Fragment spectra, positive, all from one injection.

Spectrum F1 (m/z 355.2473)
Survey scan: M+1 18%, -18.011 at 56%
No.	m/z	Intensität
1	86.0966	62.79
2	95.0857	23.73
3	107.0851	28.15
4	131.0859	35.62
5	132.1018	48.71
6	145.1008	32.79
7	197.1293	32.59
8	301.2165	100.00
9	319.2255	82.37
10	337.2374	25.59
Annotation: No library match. No formula scored well. Mass differences fit H2O to 337.2374, 2 H2O to 319.2255, 3 H2O to 301.2165. By mass alone: 145.1008 C11H13+, 132.1018 C6H14NO2+, 131.0859 C10H11+, 107.0851 C8H11+, 95.0857 C7H11+, 86.0966 C5H12N+. It comes off at 550 s. Collision energy 32.

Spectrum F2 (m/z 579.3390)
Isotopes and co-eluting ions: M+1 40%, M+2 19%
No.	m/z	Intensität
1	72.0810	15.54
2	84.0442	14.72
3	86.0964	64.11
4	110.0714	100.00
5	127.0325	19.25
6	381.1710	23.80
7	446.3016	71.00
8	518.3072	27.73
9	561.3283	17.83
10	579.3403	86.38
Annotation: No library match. No formula scored well. Mass differences fit H2O to 561.3283. By mass alone: 110.0714 C5H8N3+, 86.0964 C5H12N+, 84.0442 C4H6NO+, 72.0810 C4H10N+. It comes off at 553 s. Collision energy 32.

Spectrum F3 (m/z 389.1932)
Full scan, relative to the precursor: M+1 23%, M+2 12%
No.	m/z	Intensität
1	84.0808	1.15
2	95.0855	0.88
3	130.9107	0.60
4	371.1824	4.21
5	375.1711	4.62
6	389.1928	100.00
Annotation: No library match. No formula scored well. Mass differences fit H2O to 371.1824. By mass alone: 95.0855 C7H11+, 84.0808 C5H10N+. It comes off at 559 s. Collision energy 32.

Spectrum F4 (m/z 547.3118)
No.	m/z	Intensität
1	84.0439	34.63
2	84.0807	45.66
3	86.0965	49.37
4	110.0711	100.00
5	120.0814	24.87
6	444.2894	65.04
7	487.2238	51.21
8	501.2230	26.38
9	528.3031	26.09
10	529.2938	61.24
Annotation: Composition C28H43N4O7+; not identified further. This scan alone may not settle the call. Confidence 0.91. It comes off at 549 s. Collision energy 32.
Annotated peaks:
  84.0439 = C4H6NO+
  84.0807 = C5H10N+
  86.0965 = C5H12N+
  110.0711 = C5H8N3+
  120.0814 = C8H10N+

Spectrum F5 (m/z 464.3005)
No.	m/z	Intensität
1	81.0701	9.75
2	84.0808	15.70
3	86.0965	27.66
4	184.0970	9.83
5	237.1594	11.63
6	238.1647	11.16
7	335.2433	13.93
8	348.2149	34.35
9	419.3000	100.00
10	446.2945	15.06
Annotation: Composition C26H42NO6+; not identified further. This scan alone may not settle the call. The spectrum may be mixed. It comes off at 553 s. Collision energy 32.

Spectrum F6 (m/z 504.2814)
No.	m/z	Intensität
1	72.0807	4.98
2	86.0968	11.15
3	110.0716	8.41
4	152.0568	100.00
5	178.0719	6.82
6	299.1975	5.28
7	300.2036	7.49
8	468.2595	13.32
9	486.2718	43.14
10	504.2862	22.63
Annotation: C25H38N5O6+; most likely C25H37N5O6 as [M+H]+. No structure assigned. Confidence 0.74. The spectrum may be mixed. It comes off at 548 s. Collision energy 32.
Annotated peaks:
  72.0807 = C4H10N+
  86.0968 = C5H12N+
  110.0716 = C5H8N3+
  152.0568 = C5H6N5O+
  299.1975 = C15H27N2O4+
  300.2036 = C13H26N5O3+
  468.2595 = C25H34N5O4+ (loss of 2 H2O)
  486.2718 = C25H36N5O5+ (loss of H2O)
  504.2862 = C25H38N5O6+ (precursor)
Possible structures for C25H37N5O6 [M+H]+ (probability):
  0.14 O=C(CCCCCCC1C(=O)CC(O)C1C=CC(O)CCCCCO)Nc1nc2[nH]cnc2c(=O)[nH]1 (in silico)
  0.86 none of these

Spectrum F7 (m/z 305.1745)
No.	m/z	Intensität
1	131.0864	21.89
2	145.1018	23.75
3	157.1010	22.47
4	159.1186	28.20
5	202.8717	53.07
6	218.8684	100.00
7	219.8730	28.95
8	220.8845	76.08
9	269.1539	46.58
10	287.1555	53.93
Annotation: Tentative composition C18H25O4+. It comes off at 555 s. Collision energy 32.

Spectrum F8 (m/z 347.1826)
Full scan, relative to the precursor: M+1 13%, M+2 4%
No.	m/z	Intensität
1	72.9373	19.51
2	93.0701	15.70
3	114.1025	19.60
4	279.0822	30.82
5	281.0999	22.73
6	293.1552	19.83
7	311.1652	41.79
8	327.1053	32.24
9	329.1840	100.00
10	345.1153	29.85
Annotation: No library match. No formula scored well. By mass alone: 114.1025 C5H12N3+, 93.0701 C7H9+. It comes off at 555 s. Collision energy 32.

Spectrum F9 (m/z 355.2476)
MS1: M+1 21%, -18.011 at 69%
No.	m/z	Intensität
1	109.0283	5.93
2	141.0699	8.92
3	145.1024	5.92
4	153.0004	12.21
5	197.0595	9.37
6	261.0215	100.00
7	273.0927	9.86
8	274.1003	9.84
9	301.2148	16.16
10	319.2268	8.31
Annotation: Composition C20H35O5+; not identified further. This scan alone may not settle the call. It comes off at 558 s. Collision energy 32.

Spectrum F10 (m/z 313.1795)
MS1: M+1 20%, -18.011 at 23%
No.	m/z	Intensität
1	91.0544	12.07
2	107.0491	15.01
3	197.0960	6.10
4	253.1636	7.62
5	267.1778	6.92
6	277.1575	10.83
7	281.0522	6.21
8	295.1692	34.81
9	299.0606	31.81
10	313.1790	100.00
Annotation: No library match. No formula scored well. Mass differences fit H2O to 295.1692, 2 H2O to 277.1575. By mass alone: 107.0491 C7H7O+, 91.0544 C7H7+. It comes off at 553 s. Collision energy 32.

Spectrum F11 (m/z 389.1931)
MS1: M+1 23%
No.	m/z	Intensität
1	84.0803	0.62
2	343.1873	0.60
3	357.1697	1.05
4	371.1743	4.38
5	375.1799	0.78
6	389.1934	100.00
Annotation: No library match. No formula scored well. Mass differences fit CH2O2 to 343.1873. By mass alone: 84.0803 C5H10N+. It comes off at 555 s. Collision energy 32.

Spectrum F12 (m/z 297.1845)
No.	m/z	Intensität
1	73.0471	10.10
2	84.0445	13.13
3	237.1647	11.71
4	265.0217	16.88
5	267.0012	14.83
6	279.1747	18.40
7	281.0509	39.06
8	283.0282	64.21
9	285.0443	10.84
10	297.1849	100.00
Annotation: Tentative composition C20H25O2+. The spectrum may be mixed. It comes off at 548 s. Collision energy 32.

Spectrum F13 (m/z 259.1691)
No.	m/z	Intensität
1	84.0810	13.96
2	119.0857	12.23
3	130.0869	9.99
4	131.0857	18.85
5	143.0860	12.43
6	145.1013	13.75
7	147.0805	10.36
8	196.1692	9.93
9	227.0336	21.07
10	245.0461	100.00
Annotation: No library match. No formula scored well. By mass alone: 145.1013 C11H13+, 143.0860 C11H11+, 131.0857 C10H11+, 119.0857 C9H11+, 84.0810 C5H10N+. The spectrum may be mixed. It comes off at 553 s. Collision energy 32.

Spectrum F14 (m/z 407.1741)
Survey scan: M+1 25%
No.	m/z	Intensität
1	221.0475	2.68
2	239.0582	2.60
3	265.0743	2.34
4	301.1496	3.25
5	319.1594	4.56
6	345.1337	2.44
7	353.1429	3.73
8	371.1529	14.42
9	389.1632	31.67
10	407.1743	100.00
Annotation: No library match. No formula scored well. Mass differences fit H2O to 389.1632, 2 H2O to 371.1529, 3 H2O to 353.1429. It comes off at 560 s. Collision energy 32.

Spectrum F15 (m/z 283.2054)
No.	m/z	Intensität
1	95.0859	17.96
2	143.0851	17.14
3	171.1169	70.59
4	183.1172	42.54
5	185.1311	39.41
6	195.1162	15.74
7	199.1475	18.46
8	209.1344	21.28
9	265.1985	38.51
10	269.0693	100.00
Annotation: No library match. No formula scored well. By mass alone: 171.1169 C13H15+, 143.0851 C11H11+, 95.0859 C7H11+. It comes off at 558 s. Collision energy 32.

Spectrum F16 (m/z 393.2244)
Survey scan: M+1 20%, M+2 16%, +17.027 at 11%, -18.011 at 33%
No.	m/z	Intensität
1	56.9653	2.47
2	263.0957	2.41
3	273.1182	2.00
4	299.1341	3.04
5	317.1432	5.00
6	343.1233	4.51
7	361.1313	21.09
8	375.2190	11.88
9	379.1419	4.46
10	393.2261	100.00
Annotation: Composition C20H34NaO6+; not identified further. This scan alone may not settle the call. It comes off at 552 s. Collision energy 32.

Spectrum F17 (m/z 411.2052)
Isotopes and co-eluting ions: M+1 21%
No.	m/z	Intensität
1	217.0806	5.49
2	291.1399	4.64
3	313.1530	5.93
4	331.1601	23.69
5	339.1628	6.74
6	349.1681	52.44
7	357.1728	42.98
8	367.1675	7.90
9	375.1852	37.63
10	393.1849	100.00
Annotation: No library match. No formula scored well. Mass differences fit 2 H2O to 375.1852, 3 H2O to 357.1728. It comes off at 558 s. Collision energy 32.

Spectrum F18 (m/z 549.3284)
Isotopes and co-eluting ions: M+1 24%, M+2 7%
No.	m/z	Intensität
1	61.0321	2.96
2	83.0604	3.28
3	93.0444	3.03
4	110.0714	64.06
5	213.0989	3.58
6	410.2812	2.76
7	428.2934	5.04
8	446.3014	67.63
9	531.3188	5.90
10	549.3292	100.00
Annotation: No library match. Tentative formulas, best first: C28H45N4O7+ (90% of fragment height). By mass alone: 110.0714 C5H8N3+. It comes off at 554 s. Collision energy 32.

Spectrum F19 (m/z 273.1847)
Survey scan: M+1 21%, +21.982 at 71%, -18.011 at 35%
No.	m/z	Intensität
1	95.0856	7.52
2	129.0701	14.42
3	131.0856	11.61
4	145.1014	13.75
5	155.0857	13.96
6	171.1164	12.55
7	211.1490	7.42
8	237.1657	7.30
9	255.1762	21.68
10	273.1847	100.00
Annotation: Composition C18H25O2+; not identified further. Confidence 1.00. It comes off at 560 s. Collision energy 32.
Annotated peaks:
  95.0856 = C7H11+ (loss of C11H14O2)
  129.0701 = C10H9+ (loss of C8H16O2)
  131.0856 = C10H11+ (loss of C8H14O2)
  145.1014 = C11H13+ (loss of C7H12O2)
  155.0857 = C12H11+ (loss of C6H14O2)
  171.1164 = C13H15+ (loss of C5H10O2)
  211.1490 = C16H19+ (loss of C2H6O2)
  273.1847 = C18H25O2+ (precursor)

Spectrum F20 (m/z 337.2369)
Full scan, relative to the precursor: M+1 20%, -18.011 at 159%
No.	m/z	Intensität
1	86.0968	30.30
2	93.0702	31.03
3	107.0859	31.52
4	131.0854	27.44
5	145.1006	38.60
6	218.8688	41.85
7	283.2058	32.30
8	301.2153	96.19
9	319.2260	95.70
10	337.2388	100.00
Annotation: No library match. No formula scored well. Mass differences fit H2O to 319.2260, 2 H2O to 301.2153, 3 H2O to 283.2058. By mass alone: 131.0854 C10H11+, 107.0859 C8H11+, 93.0702 C7H9+, 86.0968 C5H12N+. It comes off at 551 s. Collision energy 32.

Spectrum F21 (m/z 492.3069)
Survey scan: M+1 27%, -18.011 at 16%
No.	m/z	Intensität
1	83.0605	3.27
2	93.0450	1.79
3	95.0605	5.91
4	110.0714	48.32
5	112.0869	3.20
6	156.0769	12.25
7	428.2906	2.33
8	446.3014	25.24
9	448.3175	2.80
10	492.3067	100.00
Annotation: C26H42N3O6+; most likely C26H41N3O6 as [M+H]+. No structure assigned. Confidence 0.81. It comes off at 557 s. Collision energy 32.
Annotated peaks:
  83.0605 = C4H7N2+
  95.0605 = C5H7N2+
  110.0714 = C5H8N3+
  112.0869 = C5H10N3+
  156.0769 = C6H10N3O2+
  428.2906 = C25H38N3O3+ (loss of CH2O2 + H2O)
  446.3014 = C25H40N3O4+ (loss of CH2O2)
  448.3175 = C25H42N3O4+ (loss of CO2)
  492.3067 = C26H42N3O6+ (precursor)
Possible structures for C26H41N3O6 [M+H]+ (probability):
  0.13 CCCCCC(O)C=CC1C(O)CC(=O)C1CCCCCCC(=O)NC(Cc1cnc[nH]1)C(=O)O (in silico)
  0.03 CCCCCC(O)C=CC1C2CC(OO2)C1CCCCCCC(=O)NC(Cc1cnc[nH]1)C(=O)O (in silico)
  0.84 none of these

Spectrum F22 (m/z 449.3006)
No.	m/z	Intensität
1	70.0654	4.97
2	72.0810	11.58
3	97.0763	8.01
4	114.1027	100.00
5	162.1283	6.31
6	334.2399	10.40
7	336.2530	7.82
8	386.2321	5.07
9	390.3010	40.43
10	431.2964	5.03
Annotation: Tentative composition C25H41N2O5+. This scan alone may not settle the call. The spectrum may be mixed. It comes off at 551 s. Collision energy 32.

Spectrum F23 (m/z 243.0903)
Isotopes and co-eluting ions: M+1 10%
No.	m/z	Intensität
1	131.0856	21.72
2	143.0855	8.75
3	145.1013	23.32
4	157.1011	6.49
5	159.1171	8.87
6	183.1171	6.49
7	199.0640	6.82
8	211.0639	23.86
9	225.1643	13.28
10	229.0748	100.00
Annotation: Likely metal adduct ion. This scan alone may not settle the call. Confidence 0.87. It comes off at 555 s. Collision energy 32.

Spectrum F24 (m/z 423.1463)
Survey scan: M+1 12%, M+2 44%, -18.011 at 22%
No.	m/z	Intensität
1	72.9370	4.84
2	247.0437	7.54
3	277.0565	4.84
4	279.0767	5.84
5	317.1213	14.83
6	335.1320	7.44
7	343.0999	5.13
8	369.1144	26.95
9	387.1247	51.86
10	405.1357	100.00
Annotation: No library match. No formula scored well. Mass differences fit H2O to 405.1357, 2 H2O to 387.1247, 3 H2O to 369.1144. It comes off at 560 s. Collision energy 32.

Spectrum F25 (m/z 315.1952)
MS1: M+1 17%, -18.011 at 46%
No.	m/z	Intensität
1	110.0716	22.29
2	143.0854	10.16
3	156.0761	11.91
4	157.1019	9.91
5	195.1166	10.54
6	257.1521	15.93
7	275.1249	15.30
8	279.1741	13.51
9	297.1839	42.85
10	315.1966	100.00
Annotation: Composition C20H27O3+; not identified further. Confidence 1.00. It comes off at 548 s. Collision energy 32.
Annotated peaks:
  143.0854 = C11H11+ (loss of C9H16O3)
  157.1019 = C12H13+ (loss of C8H14O3)
  195.1166 = C15H15+ (loss of C5H12O3)
  279.1741 = C20H23O+ (loss of 2 H2O)
  315.1966 = C20H27O3+ (precursor)

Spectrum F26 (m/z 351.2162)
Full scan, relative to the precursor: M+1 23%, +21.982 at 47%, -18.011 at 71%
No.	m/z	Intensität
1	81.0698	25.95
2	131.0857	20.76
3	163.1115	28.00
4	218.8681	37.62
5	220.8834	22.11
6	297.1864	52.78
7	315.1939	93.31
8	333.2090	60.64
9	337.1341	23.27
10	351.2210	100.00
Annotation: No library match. No formula scored well. By mass alone: 163.1115 C11H15O+, 131.0857 C10H11+, 81.0698 C6H9+. It comes off at 549 s. Collision energy 32.

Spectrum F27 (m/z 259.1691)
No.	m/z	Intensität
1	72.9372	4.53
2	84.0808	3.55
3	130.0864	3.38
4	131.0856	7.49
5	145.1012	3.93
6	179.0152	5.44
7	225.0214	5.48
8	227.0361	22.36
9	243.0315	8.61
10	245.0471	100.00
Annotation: Composition C17H23O2+; not identified further. This scan alone may not settle the call. Much of the strong signal is not assigned to this ion. The spectrum may be mixed. It comes off at 557 s. Collision energy 32.

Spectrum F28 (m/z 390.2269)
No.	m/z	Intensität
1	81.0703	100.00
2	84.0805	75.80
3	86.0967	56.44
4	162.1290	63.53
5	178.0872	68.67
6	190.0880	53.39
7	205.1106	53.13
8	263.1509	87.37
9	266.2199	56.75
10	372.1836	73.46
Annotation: Composition C22H32NO5+; not identified further. This scan alone may not settle the call. Confidence 0.93. It comes off at 551 s. Collision energy 32.
Annotated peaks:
  81.0703 = C6H9+
  84.0805 = C5H10N+
  86.0967 = C5H12N+
  178.0872 = C10H12NO2+
  205.1106 = C12H15NO2+•
  263.1509 = C15H21NO3+•

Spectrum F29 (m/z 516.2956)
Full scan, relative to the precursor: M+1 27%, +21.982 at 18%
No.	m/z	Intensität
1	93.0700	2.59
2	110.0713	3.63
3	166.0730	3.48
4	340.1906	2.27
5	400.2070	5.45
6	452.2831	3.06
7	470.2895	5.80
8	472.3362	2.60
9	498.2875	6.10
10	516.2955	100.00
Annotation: C29H42NO7+; most likely C29H41NO7 as [M+H]+. No structure assigned. It comes off at 549 s. Collision energy 32.

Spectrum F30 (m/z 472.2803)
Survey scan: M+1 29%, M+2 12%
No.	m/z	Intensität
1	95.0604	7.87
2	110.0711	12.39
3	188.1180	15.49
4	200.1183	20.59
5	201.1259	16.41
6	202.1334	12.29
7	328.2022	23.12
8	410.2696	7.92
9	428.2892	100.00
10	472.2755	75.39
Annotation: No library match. No formula scored well. By mass alone: 110.0711 C5H8N3+, 95.0604 C5H7N2+. It comes off at 549 s. Collision energy 32.

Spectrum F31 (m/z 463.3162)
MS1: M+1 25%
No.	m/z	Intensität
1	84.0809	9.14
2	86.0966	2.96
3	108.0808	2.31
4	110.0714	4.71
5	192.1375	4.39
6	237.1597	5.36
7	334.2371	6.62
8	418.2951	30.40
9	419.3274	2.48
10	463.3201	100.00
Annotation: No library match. No formula scored well. Mass differences fit CH3NO to 418.2951. By mass alone: 110.0714 C5H8N3+, 108.0808 C7H10N+, 86.0966 C5H12N+, 84.0809 C5H10N+. It comes off at 548 s. Collision energy 32.

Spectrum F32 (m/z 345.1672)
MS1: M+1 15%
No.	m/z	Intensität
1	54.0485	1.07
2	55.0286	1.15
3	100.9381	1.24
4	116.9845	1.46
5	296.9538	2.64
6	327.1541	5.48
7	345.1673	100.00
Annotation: Composition C18H26NaO5+; not identified further. This scan alone may not settle the call. It comes off at 560 s. Collision energy 32.

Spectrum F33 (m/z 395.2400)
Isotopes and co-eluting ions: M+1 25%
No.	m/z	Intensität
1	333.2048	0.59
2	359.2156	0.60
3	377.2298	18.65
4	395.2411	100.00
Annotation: Composition C20H36NaO6+; not identified further. This scan alone may not settle the call. Confidence 0.95. It comes off at 549 s. Collision energy 32.
Annotated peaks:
  377.2298 = C20H34NaO5+ (loss of H2O)
  395.2411 = C20H36NaO6+ (precursor)

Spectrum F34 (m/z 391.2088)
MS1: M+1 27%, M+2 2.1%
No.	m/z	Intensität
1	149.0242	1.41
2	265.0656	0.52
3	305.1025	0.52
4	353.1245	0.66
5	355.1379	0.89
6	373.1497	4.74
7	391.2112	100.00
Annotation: Composition C20H32NaO6+; not identified further. This scan alone may not settle the call. It comes off at 555 s. Collision energy 32.

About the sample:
Sample origin: Homo sapiens
Instrument: Thermo Q Exactive HF-X Orbitrap
Preparation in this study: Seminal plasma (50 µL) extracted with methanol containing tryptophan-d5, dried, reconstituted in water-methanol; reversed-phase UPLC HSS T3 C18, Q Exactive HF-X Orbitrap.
Material: seminal plasma
Birth outcome: Live birth
Clinical group: normal semen quality
Sample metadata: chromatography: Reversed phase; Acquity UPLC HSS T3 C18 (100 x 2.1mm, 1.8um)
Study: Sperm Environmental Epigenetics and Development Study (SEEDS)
